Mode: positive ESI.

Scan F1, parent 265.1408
265.1415 (100, C13H22NaO4+ (precursor)), 100.0757 (14), 205.1231 (14, C13H17O2+ loss of H5NaO2), 191.1067 (11, C12H15O2+ loss of CH7NaO2), 233.1180 (9), 159.1167 (9, C12H15+ loss of CH7NaO4), 145.1009 (6, C11H13+ loss of C2H9NaO4), 219.1378 (6), 247.1701 (6), 107.0855 (6, C8H11+ loss of C5H11NaO4), 187.1118 (5, C13H15O+ loss of H7NaO3), 173.0958 (5, C12H13O+ loss of CH9NaO3), 205.0859 (5), 121.1011 (5, C9H13+ loss of C4H9NaO4), 247.1327 (5), 149.0962 (5, C10H13O+ loss of C3H9NaO3), 177.1271 (5, C12H17O+ loss of CH5NaO3), 229.2355 (5), 119.0856 (4, C9H11+ loss of C4H11NaO4), 223.1329 (4, C13H19O3+ loss of H3NaO), 95.0855 (4, C7H11+ loss of C6H11NaO4), 109.1010 (4, C8H13+ loss of C5H9NaO4), 133.1012 (4, C10H13+ loss of C3H9NaO4), 173.1323 (4, C13H17+ loss of H5NaO4), 163.0755 (4, C10H11O2+ loss of C3H11NaO2), 183.1019 (4, C10H15O3+ loss of C3H7NaO), 149.0600 (3), 105.0697 (3, C8H9+ loss of C5H13NaO4), 83.0491 (3, C5H7O+ loss of C8H15NaO3), 161.0957 (3, C11H13O+ loss of C2H9NaO3), 135.0810 (3, C9H11O+ loss of C4H11NaO3), 163.1116 (3, C11H15O+ loss of C2H7NaO3), 131.0853 (3, C10H11+ loss of C3H11NaO4), 187.1472 (3), 161.1323 (3, C12H17+ loss of CH5NaO4), 159.0806 (3, C11H11O+ loss of C2H11NaO3)
Best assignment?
Ion C13H22NaO4+, likely [M+Na]+ of C13H22O4; structure open. Another ion of the same compound would help confirm this. (p = 0.86). Elutes at 9.0 min.

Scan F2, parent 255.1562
255.1581 (100, C12H24NaO4+ (precursor)), 195.1379 (41, C12H19O2+ loss of H5NaO2), 199.0964 (37), 181.0858 (29), 153.0911 (9, C9H13O2+ loss of C3H11NaO2), 149.1326 (9, C11H17+ loss of CH7NaO4), 125.0236 (8), 107.0858 (7, C8H11+ loss of C4H13NaO4), 95.0856 (7, C7H11+ loss of C5H13NaO4), 167.1435 (7, C11H19O+ loss of CH5NaO3), 121.1012 (6, C9H13+ loss of C3H11NaO4), 151.1489 (6, C11H19+ loss of CH5NaO4), 109.1014 (5, C8H13+ loss of C4H11NaO4), 139.0752 (5, C8H11O2+ loss of C4H13NaO2), 137.0964 (5, C9H13O+ loss of C3H11NaO3), 93.0702 (5, C7H9+ loss of C5H15NaO4), 143.0339 (5), 119.0855 (4, C9H11+ loss of C3H13NaO4), 97.0650 (4, C6H9O+ loss of C6H15NaO3), 114.0916 (4), 237.1483 (4), 81.0700 (4, C6H9+ loss of C6H15NaO4), 109.0653 (4, C7H9O+ loss of C5H15NaO3), 209.1541 (4), 135.1168 (4, C10H15+ loss of C2H9NaO4), 159.1172 (4, C12H15+ loss of H9NaO4), 177.1278 (3, C12H17O+ loss of H7NaO3), 105.0705 (3, C8H9+ loss of C4H15NaO4), 191.1420 (3), 237.0908 (3), 111.0805 (3, C7H11O+ loss of C5H13NaO3), 135.0804 (3, C9H11O+ loss of C3H13NaO3), 223.1326 (3), 237.1286 (3), 209.1350 (3), 133.1012 (3, C10H13+ loss of C2H11NaO4)
What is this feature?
Ion C12H24NaO4+, likely [M+Na]+ of C12H24O4; structure open. This scan alone may not settle the call. (p = 0.70). Elutes at 9.0 min.

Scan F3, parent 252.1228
252.1232 (100, C13H18NO4+ (precursor)), 196.0604 (93, C9H10NO4+ loss of C4H8), 224.0919 (85, C11H14NO4+ loss of C2H4)
Which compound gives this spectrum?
[M+H]+ of C13H17NO4, probably CCOC(=O)c1cc(C(=O)OCC)c(C)nc1C. (p = 0.73). Elutes at 9.0 min.
Chance of each structure for C13H17NO4 [M+H]+: 0.73 CCOC(=O)c1cc(C(=O)OCC)c(C)nc1C; 0.08 diethyl 2-ethylpyridine-3,5-dicarboxylate, CCOC(=O)c1cnc(CC)c(C(=O)OCC)c1; 0.19 something else

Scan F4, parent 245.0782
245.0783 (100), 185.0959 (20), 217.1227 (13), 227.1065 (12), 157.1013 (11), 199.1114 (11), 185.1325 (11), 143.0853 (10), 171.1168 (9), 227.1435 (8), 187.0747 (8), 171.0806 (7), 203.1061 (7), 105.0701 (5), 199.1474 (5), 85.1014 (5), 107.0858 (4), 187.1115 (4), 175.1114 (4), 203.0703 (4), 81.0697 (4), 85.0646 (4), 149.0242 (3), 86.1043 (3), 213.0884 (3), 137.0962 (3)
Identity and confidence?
Composition C12H14NaO4+; not identified further. This scan alone may not settle the call. Elutes at 9.0 min.

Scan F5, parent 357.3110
254.2479 (100, C16H32NO+ loss of C4H9NO2), 240.2323 (27, C15H30NO+ loss of C5H11NO2), 90.9765 (3)
What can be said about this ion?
Ion C20H41N2O3+, likely [M+H]+ of C20H40N2O3; structure open. (p = 0.75). Elutes at 9.1 min.

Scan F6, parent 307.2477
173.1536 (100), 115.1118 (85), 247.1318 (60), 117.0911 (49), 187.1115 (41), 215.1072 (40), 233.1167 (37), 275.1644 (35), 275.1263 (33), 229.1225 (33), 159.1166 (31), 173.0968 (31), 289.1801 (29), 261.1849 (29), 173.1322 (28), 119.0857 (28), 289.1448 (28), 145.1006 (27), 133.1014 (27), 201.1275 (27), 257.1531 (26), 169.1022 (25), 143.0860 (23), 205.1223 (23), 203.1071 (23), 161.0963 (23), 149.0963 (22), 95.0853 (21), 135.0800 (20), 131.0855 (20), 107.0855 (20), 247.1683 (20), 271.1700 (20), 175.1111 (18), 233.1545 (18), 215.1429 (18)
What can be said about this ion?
Ion C16H35O5+, likely [M+H]+ of C16H34O5; structure open. Elutes at 9.1 min.

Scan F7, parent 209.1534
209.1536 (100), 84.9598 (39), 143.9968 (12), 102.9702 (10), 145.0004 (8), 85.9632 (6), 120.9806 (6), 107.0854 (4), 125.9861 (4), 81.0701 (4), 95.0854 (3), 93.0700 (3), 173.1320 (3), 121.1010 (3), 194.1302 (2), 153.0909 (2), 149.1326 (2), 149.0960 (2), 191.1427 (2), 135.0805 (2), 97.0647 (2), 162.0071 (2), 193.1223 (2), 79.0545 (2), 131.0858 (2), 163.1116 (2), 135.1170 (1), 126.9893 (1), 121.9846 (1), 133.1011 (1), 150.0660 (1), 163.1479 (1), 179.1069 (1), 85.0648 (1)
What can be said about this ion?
Composition C13H21O2+; not identified further. This scan alone may not settle the call. Elutes at 9.1 min.

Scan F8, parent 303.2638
226.1802 (100, C13H24NO2+ loss of C3H11NO), 258.2064 (15, C14H28NO3+ loss of C2H7N), 180.1744 (10), 259.1904 (10), 163.1480 (8, C12H19+ loss of C4H16N2O3), 181.1585 (5), 173.1323 (4), 81.0700 (4)
What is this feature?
Best ion formula, uncertain: C16H35N2O3+. (p = 0.60). Elutes at 9.2 min.

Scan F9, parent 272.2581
272.2592 (100, C16H34NO2+ (precursor)), 254.2477 (28, C16H32NO+ loss of H2O), 104.0706 (16, C4H10NO2+ loss of C12H24), 195.1375 (8), 100.0758 (4, C5H10NO+ loss of C11H24O), 255.1597 (4), 199.0966 (3), 210.1861 (3, C13H24NO+ loss of C3H10O), 237.1860 (3), 255.1959 (2), 95.0855 (2, C7H11+ loss of C9H23NO2), 228.1963 (2, C13H26NO2+ loss of C3H8), 212.2375 (2, C14H30N+ loss of C2H4O2), 121.1012 (2, C9H13+ loss of C7H21NO2), 81.0702 (2, C6H9+ loss of C10H25NO2), 149.1331 (2, C11H17+ loss of C5H17NO2), 97.1009 (1, C7H13+ loss of C9H21NO2), 177.1276 (1), 151.1118 (1), 223.1324 (1), 137.0948 (1), 170.1178 (1)
What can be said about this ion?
Ion C16H34NO2+, likely [M+H]+ of C16H33NO2; structure open. (p = 0.73). Elutes at 9.2 min.

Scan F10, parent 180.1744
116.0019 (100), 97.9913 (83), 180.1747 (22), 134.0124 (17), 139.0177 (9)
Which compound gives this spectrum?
Composition C12H22N+; not identified further. This scan alone may not settle the call. Some main peaks are unassigned, so the spectrum may be mixed. Elutes at 9.2 min.

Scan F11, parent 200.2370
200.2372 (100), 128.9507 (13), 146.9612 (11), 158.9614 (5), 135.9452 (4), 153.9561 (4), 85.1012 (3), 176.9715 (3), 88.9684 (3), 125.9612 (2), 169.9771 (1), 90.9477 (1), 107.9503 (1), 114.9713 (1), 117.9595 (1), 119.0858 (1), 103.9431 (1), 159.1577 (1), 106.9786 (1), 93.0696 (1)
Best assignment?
Best ion formula, uncertain: C13H30N+. This spectrum alone may not be enough to confirm it. Elutes at 9.2 min.

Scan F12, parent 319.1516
319.1517 (100, C16H24NaO5+ (precursor)), 249.0733 (58, C11H14NaO5+ loss of C5H10), 113.0599 (9, C6H9O2+), 114.0631 (6), 259.1344 (5), 199.1119 (5, C14H15O+ loss of C2H9NaO4), 301.1790 (4), 273.1841 (4), 287.1276 (3), 175.0366 (3, C8H8NaO3+ loss of C8H16O2), 241.1216 (3, C16H17O2+ loss of H7NaO3), 241.1585 (3), 259.1695 (3), 171.1172 (3, C13H15+ loss of C3H9NaO5), 151.0754 (2, C9H11O2+ loss of C7H13NaO3), 245.1174 (2, C15H17O3+ loss of CH7NaO2), 185.1322 (2, C14H17+ loss of C2H7NaO5), 81.0701 (2), 93.0701 (2), 173.0963 (2), 287.1621 (2), 301.1439 (2), 157.1009 (2), 203.1060 (2), 161.0961 (2), 201.1271 (2), 273.1490 (2), 203.1446 (2), 227.1074 (2), 220.1783 (2), 231.1384 (2), 95.0854 (2)
What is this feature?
Best ion formula, uncertain: C16H24NaO5+. This scan alone may not settle the call. (p = 0.87). Elutes at 9.2 min.

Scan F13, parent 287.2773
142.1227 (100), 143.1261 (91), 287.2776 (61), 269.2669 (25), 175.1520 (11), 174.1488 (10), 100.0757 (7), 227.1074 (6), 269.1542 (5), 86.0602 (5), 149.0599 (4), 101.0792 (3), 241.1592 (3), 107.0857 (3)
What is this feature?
Best ion formula, uncertain: C17H36NO2+. The selected precursor is its M+1 isotope peak. Elutes at 9.3 min.

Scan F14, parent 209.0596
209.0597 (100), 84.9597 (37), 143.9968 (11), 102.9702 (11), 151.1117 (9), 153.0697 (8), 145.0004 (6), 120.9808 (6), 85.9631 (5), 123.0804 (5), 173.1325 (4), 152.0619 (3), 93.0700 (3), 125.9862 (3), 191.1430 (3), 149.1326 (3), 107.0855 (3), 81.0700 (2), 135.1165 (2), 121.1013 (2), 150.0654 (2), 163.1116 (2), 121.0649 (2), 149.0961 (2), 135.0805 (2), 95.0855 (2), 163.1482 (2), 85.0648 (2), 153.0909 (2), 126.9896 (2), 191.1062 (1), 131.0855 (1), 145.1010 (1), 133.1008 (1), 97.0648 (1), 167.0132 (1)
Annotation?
Probably not a sample metabolite as such: calcium adduct ion, CaC8H13N2O2+. (p = 0.51). Elutes at 9.3 min.

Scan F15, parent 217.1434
125.0961 (100, C8H13O+ loss of C3H8O3), 97.1012 (75, C7H13+ loss of C4H8O4), 203.1276 (51, C10H19O4+ loss of CH2), 107.0855 (29, C8H11+ loss of C3H10O4), 135.0803 (22, C9H11O+ loss of C2H10O3), 83.0856 (21, C6H11+ loss of C5H10O4), 153.0909 (18, C9H13O2+ loss of C2H8O2), 157.1222 (8, C9H17O2+ loss of C2H4O2), 93.0698 (8, C7H9+ loss of C4H12O4), 79.0544 (7, C6H7+ loss of C5H14O4), 81.0700 (6, C6H9+ loss of C5H12O4), 171.1019 (5, C9H15O3+ loss of C2H6O), 111.0804 (3)
Annotation?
[M+H]+ of C11H20O4, probably Dimethyl azelate, COC(=O)CCCCCCCC(=O)OC. Class: Fatty Acyls. (p = 0.71). Elutes at 9.3 min.
Chance of each structure for C11H20O4 [M+H]+: 0.71 Dimethyl azelate, COC(=O)CCCCCCCC(=O)OC; 0.04 10-Methoxy-10-oxodecanoic acid, COC(=O)CCCCCCCCC(=O)O; 0.25 something else

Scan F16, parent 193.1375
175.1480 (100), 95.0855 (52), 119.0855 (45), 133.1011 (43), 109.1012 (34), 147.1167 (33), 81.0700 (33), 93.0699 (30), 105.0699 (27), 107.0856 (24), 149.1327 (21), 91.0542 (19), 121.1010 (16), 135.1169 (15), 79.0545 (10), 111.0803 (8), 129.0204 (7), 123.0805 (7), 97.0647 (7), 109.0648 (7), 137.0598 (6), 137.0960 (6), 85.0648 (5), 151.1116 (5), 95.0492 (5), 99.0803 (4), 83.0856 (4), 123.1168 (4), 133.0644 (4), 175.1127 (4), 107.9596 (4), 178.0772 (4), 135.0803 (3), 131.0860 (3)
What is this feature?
Not annotated. Elutes at 9.4 min.

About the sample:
Source given for the study: environmental samples
Mass spectrometer: Q Exactive
Study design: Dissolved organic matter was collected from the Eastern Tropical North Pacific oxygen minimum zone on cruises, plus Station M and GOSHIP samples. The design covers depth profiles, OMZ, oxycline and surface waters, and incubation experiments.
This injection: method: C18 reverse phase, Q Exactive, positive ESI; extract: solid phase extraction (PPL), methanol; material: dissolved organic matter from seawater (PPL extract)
Title: Lab ETNP 2017 and 2018
